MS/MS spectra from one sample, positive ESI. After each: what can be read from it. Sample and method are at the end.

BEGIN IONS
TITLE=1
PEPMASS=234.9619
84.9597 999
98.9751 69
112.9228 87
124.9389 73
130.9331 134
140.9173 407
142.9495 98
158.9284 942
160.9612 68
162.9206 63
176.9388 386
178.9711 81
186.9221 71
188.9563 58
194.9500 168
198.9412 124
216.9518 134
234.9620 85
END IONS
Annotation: Likely inorganic or metal-containing ion. RT 13 s.

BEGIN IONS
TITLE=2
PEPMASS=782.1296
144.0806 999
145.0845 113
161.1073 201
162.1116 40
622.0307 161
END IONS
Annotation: Small ions: 161.1073 C10H13N2+, 144.0806 C10H10N+. No formula scored well. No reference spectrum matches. RT 96 s.

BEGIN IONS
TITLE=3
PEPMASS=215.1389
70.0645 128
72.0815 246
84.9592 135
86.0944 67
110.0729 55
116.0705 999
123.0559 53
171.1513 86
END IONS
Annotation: Likely Valylproline, CC(C)C(N)C(=O)N1CCCC1C(=O)O or a close isomer (C10H18N2O3, [M+H]+). RT 35 s.
Peak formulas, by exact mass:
  70.0645 = C4H8N+
  72.0815 = C4H10N+
  116.0705 = C5H10NO2+ (C5H9NO lost)
Possible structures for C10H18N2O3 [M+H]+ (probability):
  Valylproline, CC(C)C(N)C(=O)N1CCCC1C(=O)O: 0.74
  none of these: 0.26

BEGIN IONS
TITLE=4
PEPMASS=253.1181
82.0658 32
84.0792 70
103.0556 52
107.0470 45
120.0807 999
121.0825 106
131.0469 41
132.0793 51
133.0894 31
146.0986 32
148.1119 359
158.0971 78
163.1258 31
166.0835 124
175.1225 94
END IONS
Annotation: [M+H]+ of C12H16N2O4; a weak lead is Ser-phe, NC(CO)C(=O)NC(Cc1ccccc1)C(=O)O or something close to it. Likely class: Carboxylic acids and derivatives. A better scan would help confirm this. RT 64 s.
Peak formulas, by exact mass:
  120.0807 = C8H10N+
  148.1119 = C10H14N+
  158.0971 = C11H12N+ (CH5NO4 lost)
  175.1225 = C11H15N2+ (CH2O4 lost)
Possible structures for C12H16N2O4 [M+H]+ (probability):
  Ser-phe, NC(CO)C(=O)NC(Cc1ccccc1)C(=O)O: 0.63
  none of these: 0.37

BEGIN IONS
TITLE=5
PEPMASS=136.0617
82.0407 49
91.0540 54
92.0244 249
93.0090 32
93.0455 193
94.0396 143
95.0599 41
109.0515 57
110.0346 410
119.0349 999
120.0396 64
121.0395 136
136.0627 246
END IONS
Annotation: Ion formula C5H6N5+; adduct and structure open. Likely class: Imidazopyrimidines. A better scan would help confirm this. RT 19 s.
Peak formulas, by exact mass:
  82.0407 = C3H4N3+ (C2H2N2 lost)
  92.0244 = C4H2N3+ (CH4N2 lost)
  94.0396 = C4H4N3+ (CH2N2 lost)
  109.0515 = C4H5N4+ (HCN lost)
  119.0349 = C5H3N4+ (NH3 lost)
  136.0627 = C5H6N5+ precursor

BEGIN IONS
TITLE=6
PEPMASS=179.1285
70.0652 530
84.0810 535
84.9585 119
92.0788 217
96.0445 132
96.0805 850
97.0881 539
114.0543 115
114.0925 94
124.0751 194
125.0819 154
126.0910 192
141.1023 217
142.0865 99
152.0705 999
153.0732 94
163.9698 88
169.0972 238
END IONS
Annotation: Best ion formula, uncertain: C9H15N4+. This spectrum alone may not be enough to confirm it. RT 14 s.
Peak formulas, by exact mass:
  70.0652 = C4H8N+
  84.0810 = C5H10N+ (C4H5N3 lost)
  96.0805 = C6H10N+ (C3H5N3 lost)
  124.0751 = C5H8N4+•
  125.0819 = C5H9N4+ (C4H6 lost)

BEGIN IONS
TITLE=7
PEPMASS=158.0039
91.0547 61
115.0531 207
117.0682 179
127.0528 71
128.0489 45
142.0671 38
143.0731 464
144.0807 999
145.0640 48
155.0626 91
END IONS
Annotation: No formula scored well. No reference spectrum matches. RT 98 s.

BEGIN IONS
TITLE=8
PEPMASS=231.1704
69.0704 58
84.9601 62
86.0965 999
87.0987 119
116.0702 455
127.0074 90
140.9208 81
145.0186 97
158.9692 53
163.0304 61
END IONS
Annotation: [M+H]+ of C11H22N2O3; a weak lead is H-Ile-Val-OH, CCC(C)C(N)C(=O)NC(C(=O)O)C(C)C or something close to it. A better scan would help confirm this. RT 81 s.
Peak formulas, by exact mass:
  69.0704 = C5H9+
  86.0965 = C5H12N+
  116.0702 = C5H10NO2+
Possible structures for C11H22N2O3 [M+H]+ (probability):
  H-Ile-Val-OH, CCC(C)C(N)C(=O)NC(C(=O)O)C(C)C: 0.10
  Leucylvaline, CC(C)CC(N)C(=O)NC(C(=O)O)C(C)C: 0.08
  none of these: 0.82

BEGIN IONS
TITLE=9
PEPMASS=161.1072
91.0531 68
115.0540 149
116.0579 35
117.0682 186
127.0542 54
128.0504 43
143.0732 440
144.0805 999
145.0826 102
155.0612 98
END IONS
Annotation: [M+H]+ of C10H12N2, probably Tryptamine, NCCc1c[nH]c2ccccc12. RT 97 s.
Peak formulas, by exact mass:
  115.0540 = C9H7+ (CH6N2 lost)
  143.0732 = C10H9N+•
  144.0805 = C10H10N+ (NH3 lost)
Possible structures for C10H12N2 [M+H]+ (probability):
  Tryptamine, NCCc1c[nH]c2ccccc12: 0.83
  none of these: 0.17

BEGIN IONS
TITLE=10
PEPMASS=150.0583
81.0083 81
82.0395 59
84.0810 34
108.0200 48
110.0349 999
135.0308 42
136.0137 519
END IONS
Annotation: Best ion formula, uncertain: C5H12NO2S+. Some main peaks are unassigned, so the spectrum may be mixed. RT 21 s.

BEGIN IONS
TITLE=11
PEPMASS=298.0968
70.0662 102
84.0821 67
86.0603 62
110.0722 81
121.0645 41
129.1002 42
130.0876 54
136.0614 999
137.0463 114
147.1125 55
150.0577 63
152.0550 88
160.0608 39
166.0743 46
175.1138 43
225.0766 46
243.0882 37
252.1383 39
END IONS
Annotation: Ion C11H16N5O3S+, likely [M+H]+ of C11H15N5O3S; structure open. RT 20 s.
Peak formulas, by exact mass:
  86.0603 = C4H8NO+
  121.0645 = C8H9O+
  136.0614 = C5H6N5+
  137.0463 = C5H5N4O+
  150.0577 = C5H12NO2S+
Possible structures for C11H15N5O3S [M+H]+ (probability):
  5'-methylthioadenosine, CSCC1OC(n2cnc3c(N)ncnc32)C(O)C1O: 0.28
  CSC1C(O)C(CO)OC1n1cnc2c(N)ncnc21: 0.06
  2-(6-aminopurin-9-yl)-5-(2-sulfanylethyl)oxolane-3,4-diol, Nc1ncnc2c1ncn2C1OC(CCS)C(O)C1O: 0.03
  none of these: 0.63

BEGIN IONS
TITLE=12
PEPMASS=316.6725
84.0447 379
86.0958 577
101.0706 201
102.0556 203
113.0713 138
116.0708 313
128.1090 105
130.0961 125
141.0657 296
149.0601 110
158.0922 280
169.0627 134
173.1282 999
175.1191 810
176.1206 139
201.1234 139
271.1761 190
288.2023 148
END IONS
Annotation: Small ions: 116.0708 C5H10NO2+, 113.0713 C5H9N2O+, 102.0556 C4H8NO2+, 101.0706 C4H9N2O+, 86.0958 C5H12N+, 84.0447 C4H6NO+. No formula scored well. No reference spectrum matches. RT 48 s.

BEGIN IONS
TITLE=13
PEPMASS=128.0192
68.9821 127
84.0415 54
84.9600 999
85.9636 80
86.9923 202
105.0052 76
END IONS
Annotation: Likely inorganic or metal-containing ion. RT 12 s.

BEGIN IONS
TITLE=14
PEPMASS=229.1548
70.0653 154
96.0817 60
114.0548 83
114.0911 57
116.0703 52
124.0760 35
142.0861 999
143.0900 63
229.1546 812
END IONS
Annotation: Tentatively Tmap, CC(C(=O)N1CCCC1C(=O)[O-])[N+](C)(C)C (C11H21N2O3, [M]+). RT 21 s.
Peak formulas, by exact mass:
  70.0653 = C4H8N+
  96.0817 = C6H10N+
  114.0548 = C5H8NO2+
  114.0911 = C6H12NO+
  116.0703 = C5H10NO2+
  142.0861 = C7H12NO2+ (C4H9NO lost)
  229.1546 = C11H21N2O3+ precursor
Possible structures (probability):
  Tmap, CC(C(=O)N1CCCC1C(=O)[O-])[N+](C)(C)C as [M]+: 0.68
  C[N+](C)(C)CCC(=O)N1CCCC1C(=O)O as [M]+ (in silico): 0.03
  none of these: 0.29

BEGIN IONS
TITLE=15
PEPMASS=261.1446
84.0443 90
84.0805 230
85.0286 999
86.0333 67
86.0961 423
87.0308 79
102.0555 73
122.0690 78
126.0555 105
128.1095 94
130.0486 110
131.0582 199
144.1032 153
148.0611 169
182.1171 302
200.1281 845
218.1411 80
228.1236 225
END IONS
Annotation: Ion C11H21N2O5+, likely [M+H]+ of C11H20N2O5; structure open. Likely class: Carboxylic acids and derivatives. RT 27 s.
Peak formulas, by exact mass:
  84.0443 = C4H6NO+
  84.0805 = C5H10N+
  85.0286 = C4H5O2+
  86.0961 = C5H12N+
  102.0555 = C4H8NO2+
  126.0555 = C6H8NO2+
  148.0611 = C5H10NO4+
  182.1171 = C10H16NO2+ (CH5NO3 lost)
  200.1281 = C10H18NO3+ (CH3NO2 lost)

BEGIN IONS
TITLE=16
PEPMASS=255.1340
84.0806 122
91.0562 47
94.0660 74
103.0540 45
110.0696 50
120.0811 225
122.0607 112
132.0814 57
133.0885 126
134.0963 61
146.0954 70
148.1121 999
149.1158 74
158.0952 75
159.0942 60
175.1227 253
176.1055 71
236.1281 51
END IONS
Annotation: Ion C12H19N2O4+, likely [M+H]+ of C12H18N2O4; structure open. RT 68 s.
Peak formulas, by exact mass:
  84.0806 = C5H10N+
  94.0660 = C6H8N+
  103.0540 = C8H7+
  120.0811 = C8H10N+
  122.0607 = C7H8NO+
  132.0814 = C9H10N+
  133.0885 = C9H11N+•
  134.0963 = C9H12N+
  146.0954 = C10H12N+
  148.1121 = C10H14N+
  175.1227 = C11H15N2+ (CH4O4 lost)
Possible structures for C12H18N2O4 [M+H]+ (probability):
  pyrraline, NC(CCCCn1c(C=O)ccc1CO)C(=O)O: 0.30
  none of these: 0.70

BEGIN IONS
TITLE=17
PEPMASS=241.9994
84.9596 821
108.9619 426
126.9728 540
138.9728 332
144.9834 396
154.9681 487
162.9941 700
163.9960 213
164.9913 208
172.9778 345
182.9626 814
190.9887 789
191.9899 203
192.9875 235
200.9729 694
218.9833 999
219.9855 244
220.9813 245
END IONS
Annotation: Likely inorganic or metal-containing ion. RT 13 s.

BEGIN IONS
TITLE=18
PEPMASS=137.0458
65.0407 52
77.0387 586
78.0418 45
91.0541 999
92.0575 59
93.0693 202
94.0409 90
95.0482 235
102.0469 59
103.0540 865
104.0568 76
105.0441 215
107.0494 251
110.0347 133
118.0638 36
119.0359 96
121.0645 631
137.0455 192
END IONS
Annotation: Ion formula C5H5N4O+; adduct and structure open. Some main peaks are unassigned, so the spectrum may be mixed. RT 21 s.

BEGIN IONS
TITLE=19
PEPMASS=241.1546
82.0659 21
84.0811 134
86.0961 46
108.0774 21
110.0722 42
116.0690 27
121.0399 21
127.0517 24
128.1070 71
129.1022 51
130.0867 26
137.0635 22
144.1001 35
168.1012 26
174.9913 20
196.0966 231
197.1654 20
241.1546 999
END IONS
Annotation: Best ion formula, uncertain: C12H21N2O3+. RT 26 s.
Peak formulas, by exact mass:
  82.0659 = C5H8N+
  84.0811 = C5H10N+
  86.0961 = C5H12N+
  121.0399 = C6H5N2O+
  128.1070 = C7H14NO+
  129.1022 = C6H13N2O+
  130.0867 = C6H12NO2+
  168.1012 = C9H14NO2+ (C3H7NO lost)
  196.0966 = C10H14NO3+ (C2H7N lost)
  197.1654 = C11H21N2O+ (CO2 lost)
  241.1546 = C12H21N2O3+ precursor

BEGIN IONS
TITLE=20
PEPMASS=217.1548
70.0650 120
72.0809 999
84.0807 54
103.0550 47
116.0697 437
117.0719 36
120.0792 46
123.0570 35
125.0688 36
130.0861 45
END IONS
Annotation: Best ion formula, uncertain: C10H21N2O3+. This spectrum alone may not be enough to confirm it. RT 32 s.
Peak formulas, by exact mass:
  70.0650 = C4H8N+
  72.0809 = C4H10N+
  84.0807 = C5H10N+
  103.0550 = C8H7+
  116.0697 = C5H10NO2+
  130.0861 = C6H12NO2+ (C4H9NO lost)
Possible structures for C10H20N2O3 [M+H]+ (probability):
  Valylvaline, CC(C)C(N)C(=O)NC(C(=O)O)C(C)C: 0.11
  none of these: 0.89

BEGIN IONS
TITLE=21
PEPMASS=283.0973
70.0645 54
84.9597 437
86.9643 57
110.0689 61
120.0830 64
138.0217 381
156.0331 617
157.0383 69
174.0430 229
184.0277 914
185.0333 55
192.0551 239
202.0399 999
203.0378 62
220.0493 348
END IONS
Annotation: Reads as calcium adduct ion (CaC11H19N2O4+). RT 39 s.

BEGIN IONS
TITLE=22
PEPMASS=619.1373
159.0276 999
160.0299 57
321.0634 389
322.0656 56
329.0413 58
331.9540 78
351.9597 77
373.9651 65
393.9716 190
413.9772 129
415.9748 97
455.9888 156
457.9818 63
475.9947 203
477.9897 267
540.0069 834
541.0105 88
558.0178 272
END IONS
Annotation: Best ion formula, uncertain: C22H28N8NaO8S2+. RT 135 s.
Peak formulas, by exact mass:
  413.9772 = C10H9N5NaO8S2+
  475.9947 = C15H11N5NaO8S2+
Possible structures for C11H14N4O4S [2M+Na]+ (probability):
  5'-Methylthioinosine, CSCC1OC(n2cnc3c(=O)[nH]cnc32)C(O)C1O: 0.30
  CC1(n2cnc3c(=O)[nH]cnc32)OC(CO)C(O)C1S: 0.11
  CSC1C(O)C(CO)OC1n1cnc2c(=O)[nH]cnc21: 0.08
  CC(O)C1OC(n2cnc3c(=O)[nH]cnc32)C(S)C1O: 0.04
  none of these: 0.47

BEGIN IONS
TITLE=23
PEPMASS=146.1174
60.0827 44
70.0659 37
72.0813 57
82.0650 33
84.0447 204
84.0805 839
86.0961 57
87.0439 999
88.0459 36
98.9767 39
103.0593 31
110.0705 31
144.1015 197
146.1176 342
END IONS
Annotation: Tentatively Acetylcholine, CC(=O)OCC[N+](C)(C)C (C7H16NO2, [M]+). RT 16 s.
Peak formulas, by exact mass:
  72.0813 = C4H10N+ (C3H6O2 lost)
  84.0447 = C4H6NO+ (C3H10O lost)
  84.0805 = C5H10N+ (C2H6O2 lost)
  86.0961 = C5H12N+ (C2H4O2 lost)
  87.0439 = C4H7O2+ (C3H9N lost)
  146.1176 = C7H16NO2+ precursor
Possible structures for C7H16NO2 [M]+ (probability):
  Acetylcholine, CC(=O)OCC[N+](C)(C)C: 0.55
  Deoxycarnitine, C[N+](C)(C)CCCC(=O)O: 0.09
  none of these: 0.36

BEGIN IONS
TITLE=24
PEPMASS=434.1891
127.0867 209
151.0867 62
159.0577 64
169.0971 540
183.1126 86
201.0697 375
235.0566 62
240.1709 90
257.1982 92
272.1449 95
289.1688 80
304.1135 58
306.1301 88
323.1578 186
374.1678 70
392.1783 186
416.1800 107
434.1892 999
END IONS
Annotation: Ion C17H32N5O4S2+, likely [M+H]+ of C17H31N5O4S2; structure open. Likely class: Carboxylic acids and derivatives. RT 30 s.
Peak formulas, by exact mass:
  127.0867 = C6H11N2O+
  151.0867 = C8H11N2O+
  159.0577 = C6H11N2OS+
  169.0971 = C8H13N2O2+
  183.1126 = C9H15N2O2+
  240.1709 = C12H22N3O2+
  289.1688 = C12H25N4O2S+
  304.1135 = C12H22N3O2S2+
  306.1301 = C12H24N3O2S2+
  323.1578 = C12H27N4O2S2+
  374.1678 = C15H28N5O2S2+ (C2H4O2 lost)
  392.1783 = C15H30N5O3S2+ (C2H2O lost)
  416.1800 = C17H30N5O3S2+ (H2O lost)
  434.1892 = C17H32N5O4S2+ precursor

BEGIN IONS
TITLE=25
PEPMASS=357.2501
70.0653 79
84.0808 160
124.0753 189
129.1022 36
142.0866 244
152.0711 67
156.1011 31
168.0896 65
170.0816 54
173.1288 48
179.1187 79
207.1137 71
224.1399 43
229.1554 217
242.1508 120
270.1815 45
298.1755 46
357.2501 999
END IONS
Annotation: Losses from the precursor: C3H9N to 298.1755. Small ions: 173.1288 C8H17N2O2+, 170.0816 C8H12NO3+, 152.0711 C8H10NO2+, 142.0866 C7H12NO2+, 129.1022 C6H13N2O+, 124.0753 C7H10NO+, 84.0808 C5H10N+, 70.0653 C4H8N+. Ranked ion formulas (unconfirmed): C17H33N4O4+, score 0.25. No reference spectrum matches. RT 14 s.

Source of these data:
Sample origin: Acinonyx jubatus
Instrument: maXis
Preparation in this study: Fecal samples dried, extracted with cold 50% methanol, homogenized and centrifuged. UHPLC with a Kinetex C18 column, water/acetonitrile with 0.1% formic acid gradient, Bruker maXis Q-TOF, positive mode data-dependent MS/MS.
Method: C18 UHPLC, maXis Q-TOF, positive mode
Treatment: beef-only diet
Material: feces
Extract: 50% methanol
Project: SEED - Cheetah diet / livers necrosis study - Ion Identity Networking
Keywords: cheetah, liver, diet, food, fecal
Repository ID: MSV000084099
